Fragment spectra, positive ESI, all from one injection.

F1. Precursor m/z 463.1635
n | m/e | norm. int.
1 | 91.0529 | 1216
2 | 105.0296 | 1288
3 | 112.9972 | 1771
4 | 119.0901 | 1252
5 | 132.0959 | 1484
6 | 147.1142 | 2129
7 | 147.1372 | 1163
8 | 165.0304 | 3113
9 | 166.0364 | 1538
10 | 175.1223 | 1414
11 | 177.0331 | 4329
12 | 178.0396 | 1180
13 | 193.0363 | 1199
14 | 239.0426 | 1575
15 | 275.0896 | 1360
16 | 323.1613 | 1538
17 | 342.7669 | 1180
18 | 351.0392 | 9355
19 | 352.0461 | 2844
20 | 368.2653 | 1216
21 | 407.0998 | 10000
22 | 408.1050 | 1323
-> Neutral losses: C4H8 to 407.0998. By mass alone: 147.1372 C8H19O2+. Retention time: 6.5 min.

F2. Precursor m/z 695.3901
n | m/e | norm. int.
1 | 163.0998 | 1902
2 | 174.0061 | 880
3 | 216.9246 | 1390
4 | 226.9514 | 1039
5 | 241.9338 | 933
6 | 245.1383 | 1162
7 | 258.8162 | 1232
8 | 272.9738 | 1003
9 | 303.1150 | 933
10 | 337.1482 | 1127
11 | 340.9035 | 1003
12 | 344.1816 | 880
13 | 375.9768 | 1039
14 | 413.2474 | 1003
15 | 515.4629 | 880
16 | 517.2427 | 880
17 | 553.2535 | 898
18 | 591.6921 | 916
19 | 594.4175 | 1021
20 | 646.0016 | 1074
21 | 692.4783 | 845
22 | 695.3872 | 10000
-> The ion is C39H60KO8+. This ion alone may not settle the call. Retention time: 8.5 min.

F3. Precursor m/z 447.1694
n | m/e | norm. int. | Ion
1 | 117.0082 | 1239 | 
2 | 141.0696 | 2018 | C11H9+
3 | 147.0183 | 3774 | 
4 | 147.1172 | 5679 | C11H15+
5 | 159.0782 | 3127 | 
6 | 165.0301 | 2031 | C5H10O4P+
7 | 205.0396 | 2205 | C4H15O5P2+
8 | 211.0514 | 2046 | C10H12O3P+
9 | 215.1423 | 4841 | C15H19O+
10 | 223.0530 | 10000 | 
11 | 224.0559 | 1383 | 
12 | 241.0619 | 2075 | C11H14O4P+
13 | 242.0744 | 1254 | 
14 | 259.0126 | 1787 | C6H13O7P2+
15 | 260.0168 | 1239 | 
16 | 267.1231 | 1268 | 
17 | 271.2031 | 2450 | 
18 | 279.1140 | 5420 | 
19 | 297.1218 | 2681 | 
20 | 335.0417 | 1686 | 
21 | 391.1091 | 2537 | C16H25O7P2+ loss of C4H8
22 | 447.1669 | 1787 | precursor
-> Tentative composition C20H33O7P2+. Confidence 0.52. Retention time: 7.6 min.

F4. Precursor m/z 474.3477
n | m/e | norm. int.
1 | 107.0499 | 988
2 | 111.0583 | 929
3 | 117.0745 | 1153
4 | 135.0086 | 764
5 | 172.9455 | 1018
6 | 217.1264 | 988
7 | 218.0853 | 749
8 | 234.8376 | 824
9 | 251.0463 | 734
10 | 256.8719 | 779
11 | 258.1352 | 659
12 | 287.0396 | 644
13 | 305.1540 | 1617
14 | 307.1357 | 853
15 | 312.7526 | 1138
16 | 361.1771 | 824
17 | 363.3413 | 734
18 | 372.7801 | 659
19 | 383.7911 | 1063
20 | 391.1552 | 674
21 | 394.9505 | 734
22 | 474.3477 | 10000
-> By mass alone: 107.0499 C7H7O+. Retention time: 7.5 min.

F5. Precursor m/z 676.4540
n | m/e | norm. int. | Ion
1 | 86.0724 | 905 | 
2 | 86.1019 | 1102 | 
3 | 176.0733 | 839 | 
4 | 177.0903 | 1234 | C11H13O2+
5 | 184.0728 | 10000 | C5H15NO4P+
6 | 185.0743 | 954 | 
7 | 191.0996 | 970 | 
8 | 207.1243 | 872 | 
9 | 208.8904 | 1086 | 
10 | 216.0997 | 839 | C6H19NO5P+
11 | 251.0435 | 938 | 
12 | 337.1007 | 1398 | 
13 | 339.1038 | 1398 | 
14 | 369.0134 | 855 | 
15 | 381.2993 | 905 | C23H41O4+
16 | 388.2403 | 1020 | 
17 | 396.8654 | 839 | 
18 | 427.2372 | 987 | 
19 | 481.4625 | 905 | C31H61O3+
20 | 548.2702 | 1118 | 
21 | 571.2724 | 888 | 
22 | 676.4503 | 1710 | precursor
-> Tentative composition C35H67NO9P+. Class: Glycerophospholipids. Confidence 0.75. Retention time: 8.0 min.

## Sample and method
Organism: Homo sapiens
MS platform: maXis
Method: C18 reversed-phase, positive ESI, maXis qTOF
Material: mouth rinse
Title: Cross Sectional CF Sputum Samples
MassIVE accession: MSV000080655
